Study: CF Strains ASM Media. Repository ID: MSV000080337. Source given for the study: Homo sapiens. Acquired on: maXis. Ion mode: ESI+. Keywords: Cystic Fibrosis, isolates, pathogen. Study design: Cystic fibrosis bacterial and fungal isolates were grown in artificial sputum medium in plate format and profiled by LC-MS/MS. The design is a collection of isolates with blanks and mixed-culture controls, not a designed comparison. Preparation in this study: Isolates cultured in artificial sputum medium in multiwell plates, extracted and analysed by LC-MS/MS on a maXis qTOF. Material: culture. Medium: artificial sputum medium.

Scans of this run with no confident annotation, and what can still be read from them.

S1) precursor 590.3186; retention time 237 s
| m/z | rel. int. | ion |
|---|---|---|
| 86.0952 | 13 | C5H12N+ |
| 102.0624 | 10 |  |
| 149.8426 | 9 |  |
| 156.1518 | 10 |  |
| 168.0853 | 10 |  |
| 176.2189 | 8 |  |
| 197.1216 | 8 |  |
| 201.1302 | 8 |  |
| 213.0844 | 100 |  |
| 213.1256 | 11 |  |
| 214.0871 | 12 |  |
| 216.1482 | 8 | C13H18N3+ |
| 227.1063 | 10 | C15H15O2+ |
| 229.1211 | 16 |  |
| 230.1200 | 9 |  |
| 265.1472 | 8 |  |
| 271.1361 | 9 |  |
| 283.1037 | 8 | C11H15N4O5+ |
| 298.0945 | 10 |  |
| 298.1760 | 16 | C14H24N3O4+ |
| 300.1540 | 9 |  |
| 308.1207 | 8 |  |
| 326.1678 | 50 | C10H24N5O7+ |
| 327.1705 | 11 |  |
| 425.2401 | 19 |  |
| 428.0150 | 8 |  |
| 431.2579 | 8 |  |
| 455.1880 | 9 |  |
Assignment: Ion formula probably C29H44N5O8+. Confidence 0.58.

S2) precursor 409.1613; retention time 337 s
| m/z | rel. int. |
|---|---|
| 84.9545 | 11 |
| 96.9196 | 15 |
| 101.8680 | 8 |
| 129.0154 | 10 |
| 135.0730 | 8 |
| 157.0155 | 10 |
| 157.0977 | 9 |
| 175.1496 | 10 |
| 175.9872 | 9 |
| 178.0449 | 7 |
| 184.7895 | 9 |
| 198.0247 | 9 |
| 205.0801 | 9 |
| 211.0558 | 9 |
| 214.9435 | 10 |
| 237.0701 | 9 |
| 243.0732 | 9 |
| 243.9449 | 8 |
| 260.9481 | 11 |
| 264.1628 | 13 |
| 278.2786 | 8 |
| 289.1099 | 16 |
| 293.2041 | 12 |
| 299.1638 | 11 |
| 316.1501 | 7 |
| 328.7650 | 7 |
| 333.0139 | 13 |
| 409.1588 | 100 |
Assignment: Ion formula probably C22H26NaO6+. This scan alone may not settle the call.

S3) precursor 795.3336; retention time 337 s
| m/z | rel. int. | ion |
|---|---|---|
| 95.0169 | 9 |  |
| 105.0710 | 17 | C8H9+ |
| 129.0537 | 10 | C6H9O3+ |
| 188.9590 | 8 |  |
| 208.9844 | 9 |  |
| 275.0481 | 9 |  |
| 281.0378 | 9 |  |
| 351.8915 | 8 |  |
| 354.0690 | 8 |  |
| 371.2513 | 8 |  |
| 385.0280 | 9 |  |
| 386.7423 | 9 |  |
| 394.8692 | 8 |  |
| 407.2101 | 9 | C22H31O7+ |
| 408.1172 | 12 |  |
| 409.1617 | 100 |  |
| 410.1664 | 26 |  |
| 410.3732 | 8 |  |
| 411.1581 | 9 |  |
| 412.7971 | 8 |  |
| 413.4314 | 8 |  |
| 495.9995 | 8 |  |
| 503.9114 | 10 |  |
| 515.2737 | 9 | C31H40NaO5+ |
| 537.0049 | 9 |  |
| 537.1201 | 10 | C29H22NaO9+ |
| 548.9885 | 8 |  |
| 686.8872 | 8 |  |
Assignment: Ion formula probably C44H52NaO12+. This ion alone may not settle the call. Confidence 0.67.

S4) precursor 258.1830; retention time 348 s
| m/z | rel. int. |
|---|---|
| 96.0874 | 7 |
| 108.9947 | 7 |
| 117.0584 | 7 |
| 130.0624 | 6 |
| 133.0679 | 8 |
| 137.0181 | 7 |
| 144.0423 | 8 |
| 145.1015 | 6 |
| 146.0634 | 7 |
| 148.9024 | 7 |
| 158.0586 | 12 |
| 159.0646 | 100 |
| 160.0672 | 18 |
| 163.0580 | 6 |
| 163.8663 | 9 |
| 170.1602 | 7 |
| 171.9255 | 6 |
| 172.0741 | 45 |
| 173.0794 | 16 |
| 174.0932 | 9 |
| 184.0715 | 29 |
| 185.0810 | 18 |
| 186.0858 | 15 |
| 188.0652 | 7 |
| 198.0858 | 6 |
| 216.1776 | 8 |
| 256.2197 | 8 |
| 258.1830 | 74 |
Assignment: Composition C17H24NO+; not identified further. This scan alone may not settle the call. Some main peaks are unassigned, so the spectrum may be mixed.

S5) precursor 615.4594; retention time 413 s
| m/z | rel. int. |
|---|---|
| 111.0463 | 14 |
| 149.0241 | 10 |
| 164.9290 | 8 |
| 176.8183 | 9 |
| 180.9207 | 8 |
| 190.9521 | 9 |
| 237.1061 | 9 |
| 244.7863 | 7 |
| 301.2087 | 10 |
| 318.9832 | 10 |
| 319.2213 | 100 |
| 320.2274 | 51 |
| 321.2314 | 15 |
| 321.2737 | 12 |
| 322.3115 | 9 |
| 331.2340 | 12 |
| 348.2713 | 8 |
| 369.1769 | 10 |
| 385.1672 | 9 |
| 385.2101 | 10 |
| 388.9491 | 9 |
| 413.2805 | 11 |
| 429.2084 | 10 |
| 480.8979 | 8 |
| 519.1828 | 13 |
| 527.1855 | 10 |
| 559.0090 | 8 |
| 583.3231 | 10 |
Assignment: Composition C36H64NaO6+; not identified further. This scan alone may not settle the call. Some main peaks are unassigned, so the spectrum may be mixed.

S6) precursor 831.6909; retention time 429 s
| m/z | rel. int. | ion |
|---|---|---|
| 86.0961 | 13 | C5H12N+ |
| 104.1072 | 12 | C5H14NO+ |
| 119.9409 | 10 |  |
| 124.9939 | 11 |  |
| 184.0737 | 100 | C5H15NO4P+ |
| 185.0699 | 10 |  |
| 186.0154 | 8 | C3H9NO6P+ |
| 204.0875 | 9 |  |
| 243.2868 | 9 |  |
| 256.9587 | 9 |  |
| 343.1970 | 9 | C13H32N2O6P+ |
| 344.2216 | 8 |  |
| 367.1332 | 8 |  |
| 377.2231 | 10 |  |
| 384.8832 | 9 |  |
| 451.0571 | 11 |  |
| 455.1447 | 10 |  |
| 473.1531 | 8 |  |
| 539.0377 | 9 |  |
| 643.9855 | 8 |  |
| 679.4355 | 9 |  |
| 687.6108 | 11 |  |
| 688.6267 | 9 | C44H82NO4+ |
| 689.6522 | 16 |  |
| 695.0539 | 9 |  |
| 796.9913 | 9 |  |
| 797.4796 | 9 |  |
| 831.6827 | 8 |  |
Assignment: Ion formula probably C47H96N2O7P+.

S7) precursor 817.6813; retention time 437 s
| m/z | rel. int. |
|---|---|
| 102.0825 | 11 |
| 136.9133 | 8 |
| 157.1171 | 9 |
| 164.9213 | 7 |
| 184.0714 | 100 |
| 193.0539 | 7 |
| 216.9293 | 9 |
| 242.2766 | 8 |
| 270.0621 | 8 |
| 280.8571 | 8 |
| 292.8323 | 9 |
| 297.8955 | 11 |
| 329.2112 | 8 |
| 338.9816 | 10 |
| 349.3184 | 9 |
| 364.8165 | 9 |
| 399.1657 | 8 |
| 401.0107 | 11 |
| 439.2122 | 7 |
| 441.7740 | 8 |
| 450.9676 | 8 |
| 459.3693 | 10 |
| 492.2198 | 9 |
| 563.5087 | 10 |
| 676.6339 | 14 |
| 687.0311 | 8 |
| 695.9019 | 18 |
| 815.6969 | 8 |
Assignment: Ion formula probably C46H94N2O7P+.

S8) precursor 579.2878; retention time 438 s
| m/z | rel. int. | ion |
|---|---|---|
| 77.0363 | 12 |  |
| 84.0826 | 8 |  |
| 143.0922 | 13 |  |
| 164.9342 | 12 |  |
| 171.1496 | 11 |  |
| 227.9220 | 7 |  |
| 233.0556 | 7 | C14H10NaO2+ |
| 236.1369 | 10 |  |
| 240.1218 | 11 |  |
| 245.0766 | 9 | C12H14NaO4+ |
| 252.8925 | 10 |  |
| 253.1834 | 7 |  |
| 279.1540 | 8 |  |
| 298.0740 | 8 |  |
| 300.3711 | 10 |  |
| 300.8674 | 8 |  |
| 301.1400 | 100 | C16H22NaO4+ |
| 302.1415 | 17 |  |
| 302.1874 | 12 |  |
| 303.1450 | 26 |  |
| 322.8580 | 8 |  |
| 340.3484 | 11 |  |
| 344.9776 | 10 |  |
| 355.2136 | 8 | C19H31O6+ |
| 412.0209 | 7 |  |
| 521.1418 | 10 |  |
| 559.3855 | 9 |  |
| 566.4839 | 7 |  |
Assignment: Ion formula probably C32H44NaO8+. This scan alone may not settle the call. Confidence 0.65.

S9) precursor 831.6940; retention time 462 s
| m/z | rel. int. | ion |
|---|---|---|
| 75.9758 | 8 |  |
| 98.9833 | 6 | H4O4P+ |
| 109.1018 | 5 | C8H13+ |
| 113.1281 | 7 |  |
| 162.9693 | 9 |  |
| 168.9515 | 6 |  |
| 181.9171 | 5 |  |
| 184.0718 | 100 |  |
| 185.0734 | 26 |  |
| 186.0832 | 6 |  |
| 211.0873 | 9 |  |
| 340.2828 | 7 | C20H38NO3+ |
| 353.0033 | 5 |  |
| 360.8790 | 6 |  |
| 393.2903 | 5 |  |
| 425.8306 | 5 |  |
| 436.0483 | 6 |  |
| 479.2307 | 5 |  |
| 589.6599 | 6 | C42H85+ |
| 647.5723 | 5 | C38H80O5P+ |
| 653.1285 | 7 |  |
| 672.5458 | 6 |  |
| 672.9429 | 6 |  |
| 687.6525 | 8 |  |
| 689.6590 | 9 |  |
| 766.9850 | 6 |  |
| 771.0479 | 6 |  |
| 831.6848 | 12 |  |
Assignment: Ion formula probably C47H96N2O7P+. Confidence 0.75.

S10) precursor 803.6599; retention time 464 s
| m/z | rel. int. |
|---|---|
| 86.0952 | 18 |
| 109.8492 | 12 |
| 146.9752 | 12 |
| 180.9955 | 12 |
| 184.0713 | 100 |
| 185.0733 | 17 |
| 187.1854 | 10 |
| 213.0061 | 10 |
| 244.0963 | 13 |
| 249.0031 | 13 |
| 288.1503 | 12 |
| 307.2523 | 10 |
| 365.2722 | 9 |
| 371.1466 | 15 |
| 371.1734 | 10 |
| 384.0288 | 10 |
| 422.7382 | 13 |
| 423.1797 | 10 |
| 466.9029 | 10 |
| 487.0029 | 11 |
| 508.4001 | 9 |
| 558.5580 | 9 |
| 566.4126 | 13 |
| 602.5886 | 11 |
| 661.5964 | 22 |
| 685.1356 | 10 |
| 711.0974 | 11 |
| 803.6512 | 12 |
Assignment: Ion formula probably C45H92N2O7P+. This scan alone may not settle the call.

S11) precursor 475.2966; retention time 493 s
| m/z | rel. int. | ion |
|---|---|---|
| 91.0632 | 10 |  |
| 135.0846 | 9 |  |
| 135.1170 | 13 | C10H15+ |
| 184.1388 | 9 |  |
| 193.0213 | 9 |  |
| 215.0543 | 11 |  |
| 241.8877 | 10 |  |
| 251.0463 | 79 | C12H12O4P+ |
| 252.0502 | 15 |  |
| 253.0518 | 12 |  |
| 256.1566 | 9 |  |
| 262.9945 | 9 |  |
| 263.7881 | 10 |  |
| 269.0804 | 9 |  |
| 288.9680 | 10 |  |
| 307.1096 | 100 | C16H20O4P+ |
| 307.1752 | 14 |  |
| 308.1083 | 15 |  |
| 308.1495 | 10 |  |
| 309.1156 | 10 |  |
| 326.1319 | 12 |  |
| 363.1724 | 66 | C20H28O4P+ |
| 363.2284 | 11 |  |
| 363.2550 | 10 |  |
| 364.1732 | 9 |  |
| 415.2686 | 9 |  |
| 419.2359 | 9 | C24H36O4P+ (C4H8 lost) |
| 473.3310 | 11 |  |
Assignment: C28H44O4P+; most likely C28H43O4P as [M+H]+. No structure assigned. Class: Organic phosphoric acids and derivatives. Confidence 0.80.
Ranked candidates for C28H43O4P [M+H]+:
CC(C)(C)CC(C)(C)c1ccc(OP(=O)(O)Oc2ccc(C(C)(C)CC(C)(C)C)cc2)cc1 (0.38)
bis(2,4-ditert-butylphenyl) hydrogen phosphate, CC(C)(C)c1ccc(OP(=O)(O)Oc2ccc(C(C)(C)C)cc2C(C)(C)C)c(C(C)(C)C)c1 (0.09)
bis(4-tert-butylphenyl) 2-ethylhexyl phosphate, CCCCC(CC)COP(=O)(Oc1ccc(C(C)(C)C)cc1)Oc1ccc(C(C)(C)C)cc1 (0.07)
bis(4-octylphenyl) hydrogen phosphate, CCCCCCCCc1ccc(OP(=O)(O)Oc2ccc(CCCCCCCC)cc2)cc1 (0.04)
something else (0.42)

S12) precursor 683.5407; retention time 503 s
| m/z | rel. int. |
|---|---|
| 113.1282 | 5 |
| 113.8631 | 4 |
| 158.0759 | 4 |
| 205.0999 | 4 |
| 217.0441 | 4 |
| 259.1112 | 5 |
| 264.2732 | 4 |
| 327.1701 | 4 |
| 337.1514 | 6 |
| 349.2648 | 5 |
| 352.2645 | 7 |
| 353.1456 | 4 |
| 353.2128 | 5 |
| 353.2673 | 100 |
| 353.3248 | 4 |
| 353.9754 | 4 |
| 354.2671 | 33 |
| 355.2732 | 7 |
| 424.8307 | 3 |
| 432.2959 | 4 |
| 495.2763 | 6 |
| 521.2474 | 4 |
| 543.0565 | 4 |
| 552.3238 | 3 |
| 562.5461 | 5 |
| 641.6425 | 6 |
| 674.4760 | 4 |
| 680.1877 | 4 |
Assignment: Composition C38H76NaO8+; not identified further. This scan alone may not settle the call. Confidence 0.92.

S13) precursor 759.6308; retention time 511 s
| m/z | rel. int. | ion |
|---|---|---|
| 114.1432 | 10 |  |
| 127.0538 | 8 | C10H7+ |
| 138.0652 | 13 |  |
| 178.9851 | 8 | C3H4N2O5P+ |
| 184.0721 | 100 | C5H15NO4P+ |
| 185.0746 | 17 |  |
| 223.2171 | 8 | C14H27N2+ |
| 283.1445 | 12 |  |
| 301.2026 | 9 |  |
| 303.1447 | 10 | C13H24N2O4P+ |
| 340.9985 | 11 |  |
| 350.1111 | 8 |  |
| 357.1841 | 11 |  |
| 360.1621 | 9 |  |
| 365.1326 | 8 |  |
| 456.2781 | 11 |  |
| 466.1313 | 9 |  |
| 489.1474 | 9 |  |
| 516.3525 | 12 |  |
| 572.5052 | 12 |  |
| 617.5510 | 9 |  |
| 617.6251 | 8 | C42H81O2+ |
| 655.4731 | 9 |  |
| 661.6398 | 11 | C39H86N2O3P+ (C4H2O3 lost) |
| 667.6165 | 8 | C42H84O3P+ (CH4N2O3 lost) |
| 697.9924 | 9 |  |
| 718.0128 | 10 |  |
| 756.4951 | 9 |  |
Assignment: A weak lead: SM 38:1;O2, C43H87N2O6P, [M+H]+. This scan alone may not settle the call. Confidence 0.68.

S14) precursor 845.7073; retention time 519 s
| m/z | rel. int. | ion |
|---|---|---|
| 124.9893 | 12 |  |
| 184.0724 | 100 | C5H15NO4P+ |
| 185.0739 | 20 |  |
| 203.1199 | 11 |  |
| 204.0815 | 11 | C15H10N+ |
| 254.8341 | 16 |  |
| 258.8067 | 8 |  |
| 259.1490 | 11 | C20H19+ |
| 283.2610 | 11 | C18H35O2+ |
| 314.7723 | 10 |  |
| 352.2823 | 10 | C21H38NO3+ |
| 372.2622 | 8 |  |
| 413.2687 | 12 |  |
| 420.7870 | 9 |  |
| 442.1043 | 9 |  |
| 459.2928 | 8 |  |
| 492.4671 | 11 |  |
| 511.4170 | 8 |  |
| 600.7312 | 12 |  |
| 621.2902 | 8 |  |
| 661.6100 | 14 |  |
| 662.6216 | 12 |  |
| 663.6090 | 11 |  |
| 666.3984 | 10 |  |
| 703.6627 | 9 |  |
| 705.6617 | 10 |  |
| 843.7473 | 9 |  |
| 845.6957 | 12 |  |
Assignment: A weak lead: PC O-40:2, C48H94NO7P, [M+NH4]+. This scan alone may not settle the call. Confidence 0.68.

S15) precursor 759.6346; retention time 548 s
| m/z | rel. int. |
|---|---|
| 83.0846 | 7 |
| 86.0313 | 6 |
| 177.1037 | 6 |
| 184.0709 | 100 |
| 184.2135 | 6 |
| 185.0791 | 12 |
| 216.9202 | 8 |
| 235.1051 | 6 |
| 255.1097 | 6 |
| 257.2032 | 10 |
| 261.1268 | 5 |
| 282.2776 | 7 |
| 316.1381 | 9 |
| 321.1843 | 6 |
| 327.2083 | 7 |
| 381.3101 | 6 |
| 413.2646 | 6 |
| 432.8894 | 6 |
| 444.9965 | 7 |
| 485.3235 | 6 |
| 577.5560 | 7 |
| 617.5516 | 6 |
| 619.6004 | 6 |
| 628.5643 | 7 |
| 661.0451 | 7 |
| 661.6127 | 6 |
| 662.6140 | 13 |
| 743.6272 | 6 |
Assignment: Ion formula probably C43H88N2O6P+. Some main peaks are unassigned, so the spectrum may be mixed.

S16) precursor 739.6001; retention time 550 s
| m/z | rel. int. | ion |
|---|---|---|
| 85.0255 | 9 | C2H6NaO2+ |
| 184.0692 | 18 |  |
| 194.0573 | 8 |  |
| 204.0865 | 15 |  |
| 269.1310 | 7 |  |
| 271.9430 | 8 |  |
| 306.1513 | 8 |  |
| 372.2341 | 9 |  |
| 381.2319 | 12 |  |
| 381.2962 | 100 | C21H42NaO4+ |
| 382.2262 | 8 |  |
| 382.2971 | 44 |  |
| 383.3594 | 7 |  |
| 385.2374 | 7 |  |
| 388.3015 | 8 |  |
| 397.2050 | 9 |  |
| 399.2281 | 8 |  |
| 399.7328 | 8 |  |
| 426.0338 | 9 |  |
| 436.9517 | 10 |  |
| 518.1899 | 7 |  |
| 533.0886 | 8 |  |
| 558.4830 | 9 |  |
| 560.4891 | 7 |  |
| 603.5223 | 11 | C35H71O7+ |
| 682.4660 | 9 |  |
| 684.4887 | 8 |  |
| 735.5008 | 8 |  |
Assignment: Ion formula probably C42H84NaO8+. This scan alone may not settle the call. Confidence 0.76.

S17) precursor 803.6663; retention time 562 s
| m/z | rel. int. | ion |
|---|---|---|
| 104.1033 | 4 |  |
| 125.0053 | 6 |  |
| 178.9162 | 4 |  |
| 179.1156 | 4 |  |
| 184.0721 | 100 | C5H15NO4P+ |
| 185.0751 | 11 |  |
| 186.0754 | 4 |  |
| 265.1429 | 5 | C15H21O4+ |
| 267.1146 | 4 |  |
| 283.9918 | 5 |  |
| 308.2893 | 4 |  |
| 343.7614 | 5 |  |
| 465.3553 | 4 |  |
| 484.6956 | 4 |  |
| 490.2697 | 4 |  |
| 560.2245 | 4 |  |
| 618.5500 | 4 |  |
| 649.0363 | 5 |  |
| 651.1650 | 4 |  |
| 660.6030 | 6 | C39H83NO4P+ |
| 661.6077 | 13 |  |
| 662.6141 | 13 |  |
| 666.3081 | 4 |  |
| 690.6493 | 4 | C41H89NO4P+ |
| 744.5692 | 5 |  |
| 755.4794 | 4 |  |
| 785.6186 | 5 |  |
| 803.6774 | 4 |  |
Assignment: C45H92N2O7P+; most likely C45H91N2O7P as [M+H]+. No structure assigned. Class: Glycerophospholipids. Confidence 0.83.

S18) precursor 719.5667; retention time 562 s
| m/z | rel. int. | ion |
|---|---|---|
| 87.0451 | 6 | C4H7O2+ |
| 95.0790 | 7 |  |
| 117.0928 | 6 |  |
| 124.0824 | 6 |  |
| 124.9984 | 7 | C4HN2O3+ |
| 149.1334 | 6 | C11H17+ |
| 175.1206 | 6 |  |
| 184.0722 | 100 | C5H15NO4P+ |
| 185.0709 | 13 | C11H9N2O+ |
| 186.0781 | 6 |  |
| 200.0076 | 5 |  |
| 204.1560 | 9 |  |
| 206.1377 | 8 | C9H20NO4+ |
| 233.1788 | 6 |  |
| 257.1408 | 7 |  |
| 284.8064 | 7 |  |
| 308.2944 | 5 | C20H38NO+ |
| 323.4022 | 7 |  |
| 325.1886 | 5 |  |
| 331.2462 | 6 |  |
| 350.2938 | 6 |  |
| 469.2789 | 6 |  |
| 505.3407 | 7 | C25H50N2O6P+ |
| 577.5281 | 11 |  |
| 578.5172 | 8 | C36H68NO4+ |
| 640.9282 | 6 |  |
| 677.3036 | 6 |  |
| 701.5563 | 6 | C39H78N2O6P+ (H2O lost) |
Assignment: Ion formula probably C39H80N2O7P+.

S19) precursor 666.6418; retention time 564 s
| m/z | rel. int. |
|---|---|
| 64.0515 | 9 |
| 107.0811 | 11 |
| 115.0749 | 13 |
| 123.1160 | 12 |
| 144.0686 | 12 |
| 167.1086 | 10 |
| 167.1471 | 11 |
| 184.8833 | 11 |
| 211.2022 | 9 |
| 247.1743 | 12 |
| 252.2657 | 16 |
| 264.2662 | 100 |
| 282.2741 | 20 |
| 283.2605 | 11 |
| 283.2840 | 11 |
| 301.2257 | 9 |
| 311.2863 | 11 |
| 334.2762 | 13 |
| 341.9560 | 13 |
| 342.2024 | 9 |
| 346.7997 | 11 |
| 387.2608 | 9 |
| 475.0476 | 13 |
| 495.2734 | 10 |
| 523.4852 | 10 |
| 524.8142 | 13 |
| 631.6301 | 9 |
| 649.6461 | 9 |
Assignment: Ion formula probably C42H84NO4+. Some main peaks are unassigned, so the spectrum may be mixed.
